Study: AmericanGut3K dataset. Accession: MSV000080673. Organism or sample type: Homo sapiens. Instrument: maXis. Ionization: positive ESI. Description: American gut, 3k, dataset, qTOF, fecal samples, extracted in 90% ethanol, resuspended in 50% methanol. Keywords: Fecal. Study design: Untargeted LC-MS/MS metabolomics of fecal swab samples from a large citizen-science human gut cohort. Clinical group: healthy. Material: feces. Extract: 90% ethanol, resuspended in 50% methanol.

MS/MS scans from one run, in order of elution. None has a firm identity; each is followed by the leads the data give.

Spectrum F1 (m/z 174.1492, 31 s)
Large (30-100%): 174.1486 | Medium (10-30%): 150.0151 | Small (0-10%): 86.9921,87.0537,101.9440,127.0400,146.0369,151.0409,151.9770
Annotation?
Best ion formula, uncertain: C9H20NO2+.

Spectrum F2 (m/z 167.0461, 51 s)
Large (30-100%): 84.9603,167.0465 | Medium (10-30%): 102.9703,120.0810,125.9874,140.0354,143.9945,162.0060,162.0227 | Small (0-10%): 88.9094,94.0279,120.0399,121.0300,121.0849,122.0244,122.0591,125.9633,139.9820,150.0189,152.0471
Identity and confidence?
Best ion formula, uncertain: C7H7N2O3+. A better scan would help confirm this.

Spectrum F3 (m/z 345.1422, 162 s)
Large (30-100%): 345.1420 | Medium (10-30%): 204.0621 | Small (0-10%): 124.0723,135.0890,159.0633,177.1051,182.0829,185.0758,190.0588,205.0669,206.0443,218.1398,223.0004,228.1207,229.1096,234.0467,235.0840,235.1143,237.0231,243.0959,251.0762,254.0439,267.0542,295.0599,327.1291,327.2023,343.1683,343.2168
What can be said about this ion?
Best ion formula, uncertain: C16H22N2NaO5+. Another ion of the same compound would help confirm this.
Peak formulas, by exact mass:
135.0890: C6H12N2Na+
159.0633: C5H12NaO4+
182.0829: C12H10N2+•
204.0621: C9H11NNaO3+
206.0443: C10H8NO4+
218.1398: C10H20NO4+
229.1096: C14H15NO2+•
243.0959: C8H16N2NaO5+
251.0762: C10H14NNaO5+•
345.1420: precursor

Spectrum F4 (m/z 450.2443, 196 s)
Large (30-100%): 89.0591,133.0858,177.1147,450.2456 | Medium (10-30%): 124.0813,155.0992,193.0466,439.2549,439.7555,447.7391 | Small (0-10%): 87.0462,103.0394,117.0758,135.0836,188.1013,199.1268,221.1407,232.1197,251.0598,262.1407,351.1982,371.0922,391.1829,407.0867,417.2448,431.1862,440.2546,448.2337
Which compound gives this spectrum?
By mass alone: 103.0394 C4H7O3+, 89.0591 C4H9O2+. Commonly read as 89.0591 (polyethylene glycol unit), though other structures fit.

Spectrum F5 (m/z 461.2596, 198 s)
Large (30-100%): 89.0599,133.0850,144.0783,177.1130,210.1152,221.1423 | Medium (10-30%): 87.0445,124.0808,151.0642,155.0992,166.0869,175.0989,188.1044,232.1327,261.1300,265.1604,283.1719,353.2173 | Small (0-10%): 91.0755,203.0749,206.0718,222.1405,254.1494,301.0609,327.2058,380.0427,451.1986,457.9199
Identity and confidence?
Best ion formula, uncertain: C19H41O12+.
Peak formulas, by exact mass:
87.0445: C4H7O2+
89.0599: C4H9O2+
91.0755: C4H11O2+
133.0850: C6H13O3+
177.1130: C8H17O4+
353.2173: C16H33O8+

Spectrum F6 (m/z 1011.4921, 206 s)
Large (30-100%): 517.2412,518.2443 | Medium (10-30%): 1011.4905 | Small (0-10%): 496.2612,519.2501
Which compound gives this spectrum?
Best ion formula, uncertain: C54H68N8NaO10+. Likely class: Carboxylic acids and derivatives.

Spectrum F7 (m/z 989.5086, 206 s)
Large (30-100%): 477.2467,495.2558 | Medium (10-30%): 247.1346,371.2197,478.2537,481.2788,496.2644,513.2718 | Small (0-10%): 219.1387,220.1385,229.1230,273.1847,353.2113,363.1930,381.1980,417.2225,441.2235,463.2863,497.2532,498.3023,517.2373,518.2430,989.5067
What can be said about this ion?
Best ion formula, uncertain: C54H69N8O10+. Another ion of the same compound would help confirm this.
Peak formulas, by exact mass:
219.1387: C14H19O2+
229.1230: C15H17O2+
247.1346: C15H19O3+
273.1847: C18H25O2+
353.2113: C23H29O3+
989.5067: precursor

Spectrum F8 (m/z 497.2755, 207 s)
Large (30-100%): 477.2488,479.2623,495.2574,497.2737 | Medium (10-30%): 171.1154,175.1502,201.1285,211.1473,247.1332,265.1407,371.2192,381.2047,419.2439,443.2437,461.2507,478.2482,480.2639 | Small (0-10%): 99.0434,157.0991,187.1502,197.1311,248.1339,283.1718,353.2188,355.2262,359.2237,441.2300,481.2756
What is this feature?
Best ion formula, uncertain: C26H41O9+. A better scan would help confirm this.
